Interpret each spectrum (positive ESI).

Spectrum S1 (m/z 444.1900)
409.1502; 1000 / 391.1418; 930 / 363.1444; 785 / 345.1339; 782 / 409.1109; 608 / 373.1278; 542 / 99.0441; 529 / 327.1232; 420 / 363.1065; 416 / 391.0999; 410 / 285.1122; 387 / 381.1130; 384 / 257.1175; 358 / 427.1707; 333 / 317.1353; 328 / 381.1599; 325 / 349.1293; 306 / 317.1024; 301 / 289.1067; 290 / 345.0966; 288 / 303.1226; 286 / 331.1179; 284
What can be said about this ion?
Fragments with one fitting formula: 99.0441 C5H7O2+. Retention time: 3.9 min.

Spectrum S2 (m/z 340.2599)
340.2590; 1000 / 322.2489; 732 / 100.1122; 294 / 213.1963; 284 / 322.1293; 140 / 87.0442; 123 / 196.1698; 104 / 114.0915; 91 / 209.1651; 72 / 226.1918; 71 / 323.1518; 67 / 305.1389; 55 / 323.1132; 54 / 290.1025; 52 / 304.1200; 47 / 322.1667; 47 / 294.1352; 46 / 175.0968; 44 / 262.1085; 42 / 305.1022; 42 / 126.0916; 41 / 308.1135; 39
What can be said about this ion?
Likely formula C18H33N3O3 ([M+H]+, ion C18H34N3O3+). Retention time: 4.0 min.
Possible structures for C18H33N3O3 [M+H]+ (probability): O=C1CCCCCNC(=O)CCCCC(=O)NCCCCCCN1 (in silico) 0.17 | O=C1CCCCCNC(=O)CCCCCNC(=O)CCCCCN1 0.12 | other 0.71
Fragment ions: 340.2590: precursor | 322.2489: C18H32N3O2+ (loss of H2O) | 226.1918: C12H24N3O+ | 213.1963: C12H25N2O+ | 209.1651: C12H21N2O+ | 196.1698: C12H22NO+ | 126.0916: C7H12NO+ | 114.0915: C6H12NO+ | 100.1122: C6H14N+ | 87.0442: C4H7O2+

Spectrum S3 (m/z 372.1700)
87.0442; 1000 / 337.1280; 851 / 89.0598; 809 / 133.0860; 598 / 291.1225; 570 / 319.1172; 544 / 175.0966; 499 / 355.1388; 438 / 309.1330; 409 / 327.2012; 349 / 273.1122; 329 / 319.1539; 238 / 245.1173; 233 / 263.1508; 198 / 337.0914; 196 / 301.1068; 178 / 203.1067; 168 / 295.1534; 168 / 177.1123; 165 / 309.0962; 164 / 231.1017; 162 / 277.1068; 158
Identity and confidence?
Likely metal adduct ion. This scan alone may not settle the call. Retention time: 4.0 min.

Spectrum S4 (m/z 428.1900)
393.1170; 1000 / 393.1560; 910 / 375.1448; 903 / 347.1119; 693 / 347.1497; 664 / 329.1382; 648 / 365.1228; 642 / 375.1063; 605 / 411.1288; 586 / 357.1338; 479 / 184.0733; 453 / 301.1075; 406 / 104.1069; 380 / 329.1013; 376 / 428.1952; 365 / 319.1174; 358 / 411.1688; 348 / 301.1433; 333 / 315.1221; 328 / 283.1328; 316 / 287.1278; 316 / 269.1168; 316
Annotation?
Fragments with one fitting formula: 104.1069 C5H14NO+. Retention time: 4.1 min.

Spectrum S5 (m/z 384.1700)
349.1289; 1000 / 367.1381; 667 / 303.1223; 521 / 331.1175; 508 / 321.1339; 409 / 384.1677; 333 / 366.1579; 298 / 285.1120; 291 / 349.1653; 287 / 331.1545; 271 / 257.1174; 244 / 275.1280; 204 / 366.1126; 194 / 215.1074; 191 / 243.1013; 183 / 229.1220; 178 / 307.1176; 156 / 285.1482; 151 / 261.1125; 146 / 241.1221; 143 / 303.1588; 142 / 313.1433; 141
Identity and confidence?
Likely metal adduct ion. Retention time: 4.1 min.

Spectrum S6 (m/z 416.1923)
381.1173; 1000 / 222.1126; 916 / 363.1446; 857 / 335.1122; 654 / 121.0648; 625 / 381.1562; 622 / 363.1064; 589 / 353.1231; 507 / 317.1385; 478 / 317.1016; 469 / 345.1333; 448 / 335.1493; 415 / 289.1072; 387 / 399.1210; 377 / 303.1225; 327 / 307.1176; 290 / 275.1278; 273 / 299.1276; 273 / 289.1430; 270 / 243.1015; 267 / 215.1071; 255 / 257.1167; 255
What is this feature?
Ion formula probably C19H30NO9+. This scan alone may not settle the call. Retention time: 4.1 min.
Fragment ions: 363.1446: C19H23O7+ (loss of 2 H2O + NH3) | 353.1231: C17H21O8+ (loss of C2H9NO) | 345.1333: C19H21O6+ (loss of H9NO3) | 335.1493: C18H23O6+ (loss of CH7NO3) | 335.1122: C17H19O7+ (loss of C2H11NO2) | 317.1385: C18H21O5+ (loss of CH9NO4) | 317.1016: C17H17O6+ (loss of C2H13NO3) | 307.1176: C16H19O6+ | 303.1225: C17H19O5+ | 299.1276: C18H19O4+ | 289.1430: C17H21O4+ | 289.1072: C16H17O5+ | 275.1278: C16H19O4+ | 257.1167: C16H17O3+ | 222.1126: C12H16NO3+ | 215.1071: C14H15O2+ | 121.0648: C8H9O+

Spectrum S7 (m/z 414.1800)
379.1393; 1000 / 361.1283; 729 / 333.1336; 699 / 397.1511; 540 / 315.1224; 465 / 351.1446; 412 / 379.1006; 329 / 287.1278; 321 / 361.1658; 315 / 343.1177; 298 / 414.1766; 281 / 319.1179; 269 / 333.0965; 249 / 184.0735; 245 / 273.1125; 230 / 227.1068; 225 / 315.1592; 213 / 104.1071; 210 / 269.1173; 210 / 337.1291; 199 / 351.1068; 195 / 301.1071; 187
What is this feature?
Likely metal adduct ion. Retention time: 4.1 min.

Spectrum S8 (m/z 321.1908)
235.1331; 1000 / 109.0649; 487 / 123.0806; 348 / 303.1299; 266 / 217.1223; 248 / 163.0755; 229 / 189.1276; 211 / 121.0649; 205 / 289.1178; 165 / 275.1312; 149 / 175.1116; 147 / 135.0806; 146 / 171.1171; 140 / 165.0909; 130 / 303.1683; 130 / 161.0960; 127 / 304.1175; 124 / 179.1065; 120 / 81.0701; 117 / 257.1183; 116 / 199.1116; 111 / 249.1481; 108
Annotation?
Tentative formulas, best first: C15H29O7+ 0.55. If right, neutral C15H28O7, [M+H]+. Under C15H29O7+: assigned ions: 249.1481 C15H21O3+, 235.1331 C14H19O3+, 217.1223 C14H17O2+, 189.1276 C13H17O+, 175.1116 C12H15O+, 171.1171 C13H15+, 165.0909 C10H13O2+, 163.0755 C10H11O2+, 161.0960 C11H13O+, 135.0806 C9H11O+, 123.0806 C8H11O+, 121.0649 C8H9O+, 109.0649 C7H9O+, 81.0701 C6H9+. Retention time: 4.1 min.

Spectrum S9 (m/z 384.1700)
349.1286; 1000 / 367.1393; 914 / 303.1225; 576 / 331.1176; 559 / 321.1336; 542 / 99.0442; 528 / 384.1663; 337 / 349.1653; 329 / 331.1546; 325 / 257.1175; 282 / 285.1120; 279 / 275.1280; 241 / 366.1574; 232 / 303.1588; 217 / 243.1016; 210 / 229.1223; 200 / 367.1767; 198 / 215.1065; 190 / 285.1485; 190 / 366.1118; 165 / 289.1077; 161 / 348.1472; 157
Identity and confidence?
Likely metal adduct ion. Retention time: 4.2 min.

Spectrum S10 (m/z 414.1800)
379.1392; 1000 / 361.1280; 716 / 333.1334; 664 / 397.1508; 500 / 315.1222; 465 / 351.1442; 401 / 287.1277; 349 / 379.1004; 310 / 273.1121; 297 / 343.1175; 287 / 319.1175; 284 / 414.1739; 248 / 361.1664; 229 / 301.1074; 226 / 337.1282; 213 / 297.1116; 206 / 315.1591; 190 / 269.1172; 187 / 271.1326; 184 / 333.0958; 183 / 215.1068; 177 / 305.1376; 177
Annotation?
Likely metal adduct ion. Retention time: 4.2 min.

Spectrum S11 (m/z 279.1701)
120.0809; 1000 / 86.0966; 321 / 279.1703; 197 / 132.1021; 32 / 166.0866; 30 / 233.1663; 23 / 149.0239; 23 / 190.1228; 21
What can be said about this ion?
[M+H]+ of C15H22N2O3; a weak lead is H-Phe-Leu-OH, CC(C)CC(NC(=O)C(N)Cc1ccccc1)C(=O)O or something close to it. Likely class: Carboxylic acids and derivatives. Retention time: 4.2 min.
Fragment ions: 279.1703: precursor | 120.0809: C8H10N+ | 86.0966: C5H12N+

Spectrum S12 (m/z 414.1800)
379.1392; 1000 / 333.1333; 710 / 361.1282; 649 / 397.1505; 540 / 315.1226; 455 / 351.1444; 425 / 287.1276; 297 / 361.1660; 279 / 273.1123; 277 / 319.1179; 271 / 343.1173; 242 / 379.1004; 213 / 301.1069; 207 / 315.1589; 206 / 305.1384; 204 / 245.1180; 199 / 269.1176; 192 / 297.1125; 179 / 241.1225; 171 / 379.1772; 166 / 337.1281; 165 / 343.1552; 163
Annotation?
Likely metal adduct ion. Retention time: 4.3 min.

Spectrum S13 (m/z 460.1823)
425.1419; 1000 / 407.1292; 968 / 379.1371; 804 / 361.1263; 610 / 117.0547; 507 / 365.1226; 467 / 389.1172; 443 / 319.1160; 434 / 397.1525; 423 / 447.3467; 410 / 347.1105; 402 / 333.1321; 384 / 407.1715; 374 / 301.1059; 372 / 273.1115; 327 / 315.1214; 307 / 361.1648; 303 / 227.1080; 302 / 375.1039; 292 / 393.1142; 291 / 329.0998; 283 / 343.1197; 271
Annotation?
The ion is C20H30NO11+. This scan alone may not settle the call. Retention time: 4.3 min.

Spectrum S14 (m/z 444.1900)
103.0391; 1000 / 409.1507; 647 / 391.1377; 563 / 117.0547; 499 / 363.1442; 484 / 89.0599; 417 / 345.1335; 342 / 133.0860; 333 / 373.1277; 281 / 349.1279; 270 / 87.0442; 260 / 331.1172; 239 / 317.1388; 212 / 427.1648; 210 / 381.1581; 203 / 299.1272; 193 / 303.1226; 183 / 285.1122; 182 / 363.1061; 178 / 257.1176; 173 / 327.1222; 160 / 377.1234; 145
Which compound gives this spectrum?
Fragments with one fitting formula: 133.0860 C6H13O3+, 117.0547 C5H9O3+, 103.0391 C4H7O3+, 89.0599 C4H9O2+, 87.0442 C4H7O2+. Retention time: 4.4 min.

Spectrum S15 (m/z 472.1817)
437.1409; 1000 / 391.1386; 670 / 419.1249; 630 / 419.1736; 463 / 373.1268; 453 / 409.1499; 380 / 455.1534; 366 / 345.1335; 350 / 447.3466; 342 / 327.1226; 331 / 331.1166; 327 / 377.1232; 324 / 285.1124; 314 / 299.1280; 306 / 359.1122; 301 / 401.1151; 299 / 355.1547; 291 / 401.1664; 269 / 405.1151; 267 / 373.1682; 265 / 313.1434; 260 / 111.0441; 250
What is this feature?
Likely formula C21H26O11 ([M+NH4]+, ion C21H30NO11+). Retention time: 4.4 min.
Fragment ions: 409.1499: C20H25O9+ (loss of CH5NO2) | 391.1386: C20H23O8+ (loss of CH7NO3) | 377.1232: C19H21O8+ (loss of C2H9NO3) | 359.1122: C19H19O7+ | 345.1335: C19H21O6+ | 327.1226: C19H19O5+ | 313.1434: C19H21O4+ | 299.1280: C18H19O4+ | 111.0441: C6H7O2+

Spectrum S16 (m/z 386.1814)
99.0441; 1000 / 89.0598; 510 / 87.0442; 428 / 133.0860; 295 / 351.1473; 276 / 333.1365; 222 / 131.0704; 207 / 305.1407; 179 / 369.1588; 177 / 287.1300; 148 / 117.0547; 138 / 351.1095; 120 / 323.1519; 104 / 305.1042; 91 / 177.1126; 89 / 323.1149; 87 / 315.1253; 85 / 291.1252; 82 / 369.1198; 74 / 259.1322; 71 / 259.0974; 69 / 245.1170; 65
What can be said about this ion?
Likely formula C18H24O8 ([M+NH4]+, ion C18H28NO8+). This scan alone may not settle the call. Retention time: 4.4 min.
Fragment ions: 259.1322: C16H19O3+ | 259.0974: C15H15O4+ | 245.1170: C15H17O3+ | 177.1126: C8H17O4+ | 133.0860: C6H13O3+ | 131.0704: C6H11O3+ | 117.0547: C5H9O3+ | 99.0441: C5H7O2+ | 89.0598: C4H9O2+ | 87.0442: C4H7O2+

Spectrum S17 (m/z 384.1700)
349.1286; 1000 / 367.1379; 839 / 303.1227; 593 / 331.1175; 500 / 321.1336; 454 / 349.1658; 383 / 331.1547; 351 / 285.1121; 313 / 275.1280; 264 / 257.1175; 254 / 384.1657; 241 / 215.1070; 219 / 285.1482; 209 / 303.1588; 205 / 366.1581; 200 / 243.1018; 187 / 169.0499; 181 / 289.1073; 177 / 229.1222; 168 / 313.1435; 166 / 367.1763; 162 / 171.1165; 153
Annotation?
Likely metal adduct ion. Retention time: 4.4 min.

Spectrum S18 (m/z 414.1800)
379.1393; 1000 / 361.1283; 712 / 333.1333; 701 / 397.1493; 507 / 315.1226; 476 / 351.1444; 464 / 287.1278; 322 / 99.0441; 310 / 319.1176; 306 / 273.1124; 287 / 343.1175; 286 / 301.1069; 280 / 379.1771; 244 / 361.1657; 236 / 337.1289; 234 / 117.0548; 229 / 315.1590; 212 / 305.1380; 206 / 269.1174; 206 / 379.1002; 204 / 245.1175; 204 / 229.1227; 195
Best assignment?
Likely metal adduct ion. Retention time: 4.4 min.

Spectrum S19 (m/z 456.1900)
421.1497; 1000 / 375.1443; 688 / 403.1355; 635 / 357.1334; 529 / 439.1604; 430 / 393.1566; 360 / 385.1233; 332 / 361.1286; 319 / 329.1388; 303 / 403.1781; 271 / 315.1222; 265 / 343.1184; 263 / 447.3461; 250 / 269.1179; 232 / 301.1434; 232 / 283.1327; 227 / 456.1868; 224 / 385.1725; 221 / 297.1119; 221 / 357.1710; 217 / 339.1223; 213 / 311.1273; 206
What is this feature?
No annotation. Retention time: 4.5 min.

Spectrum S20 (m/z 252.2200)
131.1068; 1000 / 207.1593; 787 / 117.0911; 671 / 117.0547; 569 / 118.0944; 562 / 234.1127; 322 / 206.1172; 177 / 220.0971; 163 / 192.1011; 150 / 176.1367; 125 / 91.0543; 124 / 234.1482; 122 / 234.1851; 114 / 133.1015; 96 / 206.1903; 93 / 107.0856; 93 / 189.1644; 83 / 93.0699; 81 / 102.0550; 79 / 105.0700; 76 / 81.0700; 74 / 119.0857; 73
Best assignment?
Not annotated. Retention time: 4.5 min.

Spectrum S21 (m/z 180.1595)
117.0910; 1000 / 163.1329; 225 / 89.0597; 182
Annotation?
[M+NH4]+ of C8H18O3; best candidate, uncertain: Diethylene glycol diethyl ether, CCOCCOCCOCC. Retention time: 4.6 min.
Possible structures for C8H18O3 [M+NH4]+ (probability): Diethylene glycol diethyl ether, CCOCCOCCOCC 0.54 | 2,2-diethoxy-1-methoxypropane, CCOC(C)(COC)OCC 0.11 | 1,1,2-triethoxyethane, CCOCC(OCC)OCC 0.03 | 1,1-diethoxy-2-methoxypropane, CCOC(OCC)C(C)OC 0.03 | other 0.29
Fragment ions: 163.1329: C8H19O3+ (loss of NH3) | 117.0910: C6H13O2+ (loss of C2H9NO) | 89.0597: C4H9O2+ (loss of C4H13NO)

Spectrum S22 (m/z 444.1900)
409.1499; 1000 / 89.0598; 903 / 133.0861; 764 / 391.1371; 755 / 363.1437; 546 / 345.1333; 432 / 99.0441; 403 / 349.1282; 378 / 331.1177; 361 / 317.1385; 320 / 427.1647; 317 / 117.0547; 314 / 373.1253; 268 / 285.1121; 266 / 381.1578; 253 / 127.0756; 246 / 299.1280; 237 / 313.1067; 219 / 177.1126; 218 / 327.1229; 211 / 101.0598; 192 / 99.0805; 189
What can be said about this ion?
Fragments with one fitting formula: 133.0861 C6H13O3+, 127.0756 C7H11O2+, 117.0547 C5H9O3+, 101.0598 C5H9O2+, 99.0805 C6H11O+, 99.0441 C5H7O2+, 89.0598 C4H9O2+. Retention time: 4.7 min.

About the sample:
Source given for the study: environmental samples
Instrument: Q Exactive
This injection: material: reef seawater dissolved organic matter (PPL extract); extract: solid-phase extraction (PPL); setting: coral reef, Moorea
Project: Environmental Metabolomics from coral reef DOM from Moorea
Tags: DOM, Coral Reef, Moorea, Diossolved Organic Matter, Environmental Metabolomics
